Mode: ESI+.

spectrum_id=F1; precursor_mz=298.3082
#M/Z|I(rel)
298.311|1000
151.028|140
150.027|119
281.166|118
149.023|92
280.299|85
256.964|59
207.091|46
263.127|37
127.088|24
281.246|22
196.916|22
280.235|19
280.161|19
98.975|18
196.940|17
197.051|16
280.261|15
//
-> Best ion formula, uncertain: C19H40NO+. A better scan would help confirm this. RT = 2.8 min

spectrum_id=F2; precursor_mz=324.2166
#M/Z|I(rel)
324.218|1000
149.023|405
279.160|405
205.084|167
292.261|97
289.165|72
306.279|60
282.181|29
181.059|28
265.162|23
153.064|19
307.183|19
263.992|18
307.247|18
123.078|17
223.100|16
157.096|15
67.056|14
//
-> The ion is C18H30NO4+. A better scan would help confirm this. RT = 2.8 min

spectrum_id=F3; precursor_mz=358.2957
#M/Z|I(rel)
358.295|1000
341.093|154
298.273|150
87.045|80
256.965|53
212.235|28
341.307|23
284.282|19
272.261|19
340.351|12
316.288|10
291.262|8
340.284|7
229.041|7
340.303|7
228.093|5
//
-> Best ion formula, uncertain: C20H40NO4+. This spectrum alone may not be enough to confirm it. RT = 2.8 min

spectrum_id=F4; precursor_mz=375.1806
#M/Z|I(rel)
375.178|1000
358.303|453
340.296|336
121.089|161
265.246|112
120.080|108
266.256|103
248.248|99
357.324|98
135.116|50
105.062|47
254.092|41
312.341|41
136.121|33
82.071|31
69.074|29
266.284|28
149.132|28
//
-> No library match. Formula: undetermined. Small ions: 149.132 C11H17+, 135.116 C10H15+, 120.080 C8H10N+. RT = 2.8 min

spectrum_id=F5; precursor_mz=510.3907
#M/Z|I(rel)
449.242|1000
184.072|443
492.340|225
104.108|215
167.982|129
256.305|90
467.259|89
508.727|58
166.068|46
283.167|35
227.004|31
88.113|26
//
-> The ion is C26H57NO6P+. RT = 2.8 min

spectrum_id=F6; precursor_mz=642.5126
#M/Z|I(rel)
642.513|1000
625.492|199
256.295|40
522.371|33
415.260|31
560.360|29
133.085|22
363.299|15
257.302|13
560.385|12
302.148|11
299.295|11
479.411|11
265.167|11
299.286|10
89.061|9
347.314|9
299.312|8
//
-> The ion is C33H72NO10+. A better scan would help confirm this. RT = 2.9 min

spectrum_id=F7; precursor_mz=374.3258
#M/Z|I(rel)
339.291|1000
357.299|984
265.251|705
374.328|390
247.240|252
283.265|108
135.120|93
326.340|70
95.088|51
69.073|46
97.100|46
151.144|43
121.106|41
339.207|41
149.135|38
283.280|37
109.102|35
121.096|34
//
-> Tentatively the lipid MG 18:1 (C21H40O4, [M+NH4]+). This ion alone may not settle the call. RT = 2.9 min

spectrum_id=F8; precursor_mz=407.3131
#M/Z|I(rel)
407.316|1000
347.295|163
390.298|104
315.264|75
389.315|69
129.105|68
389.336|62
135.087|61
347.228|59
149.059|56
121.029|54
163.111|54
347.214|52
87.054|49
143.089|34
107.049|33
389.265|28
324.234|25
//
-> The ion is C25H43O4+. A better scan would help confirm this. RT = 2.9 min

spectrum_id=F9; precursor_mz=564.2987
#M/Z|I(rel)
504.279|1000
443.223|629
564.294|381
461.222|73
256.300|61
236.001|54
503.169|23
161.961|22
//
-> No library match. Ranked ion formulas (unconfirmed): C30H46NO7S+ (score 0.40, explains 78%). Losses from the precursor: C2H4O2 to 504.279. RT = 2.9 min

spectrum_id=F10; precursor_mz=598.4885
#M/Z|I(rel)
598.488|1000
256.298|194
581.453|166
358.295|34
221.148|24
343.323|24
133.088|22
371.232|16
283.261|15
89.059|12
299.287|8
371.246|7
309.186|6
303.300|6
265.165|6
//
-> The ion is C31H68NO9+. A better scan would help confirm this. RT = 2.9 min

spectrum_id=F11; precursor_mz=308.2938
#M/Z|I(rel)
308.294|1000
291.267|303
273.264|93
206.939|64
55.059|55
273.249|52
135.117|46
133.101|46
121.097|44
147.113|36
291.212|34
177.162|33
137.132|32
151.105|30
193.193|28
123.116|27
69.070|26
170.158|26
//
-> The ion is C20H38NO+. RT = 2.9 min

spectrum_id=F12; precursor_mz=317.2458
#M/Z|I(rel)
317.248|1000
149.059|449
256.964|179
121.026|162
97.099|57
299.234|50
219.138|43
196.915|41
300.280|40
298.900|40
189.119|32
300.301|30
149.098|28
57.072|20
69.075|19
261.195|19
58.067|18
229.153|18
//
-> Best ion formula, uncertain: C21H33O2+. A better scan would help confirm this. RT = 2.9 min

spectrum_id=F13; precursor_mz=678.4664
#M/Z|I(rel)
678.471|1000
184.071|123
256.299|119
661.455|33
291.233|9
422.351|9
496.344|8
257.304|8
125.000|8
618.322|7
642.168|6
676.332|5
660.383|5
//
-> Best ion formula, uncertain: C35H69NO9P+. A better scan would help confirm this. RT = 3.0 min

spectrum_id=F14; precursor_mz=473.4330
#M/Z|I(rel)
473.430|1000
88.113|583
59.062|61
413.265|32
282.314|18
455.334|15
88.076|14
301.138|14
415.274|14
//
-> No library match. Ranked ion formulas (unconfirmed): C27H57N2O4+ (score 0.11, explains 46%). Small ions: 88.113 C5H14N+. RT = 3.0 min

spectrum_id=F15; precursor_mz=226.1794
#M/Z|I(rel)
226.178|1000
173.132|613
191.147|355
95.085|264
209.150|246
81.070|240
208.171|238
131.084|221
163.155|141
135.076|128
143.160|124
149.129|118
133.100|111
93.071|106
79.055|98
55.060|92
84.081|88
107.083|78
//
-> The ion is C13H24NO2+. A better scan would help confirm this. RT = 3.0 min

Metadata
Source: Mus musculus
Time: 24 weeks of age
Strain: C57BL/6
Material: sciatic nerve
Treatment: high-fat diet, diet reversed to control
Project: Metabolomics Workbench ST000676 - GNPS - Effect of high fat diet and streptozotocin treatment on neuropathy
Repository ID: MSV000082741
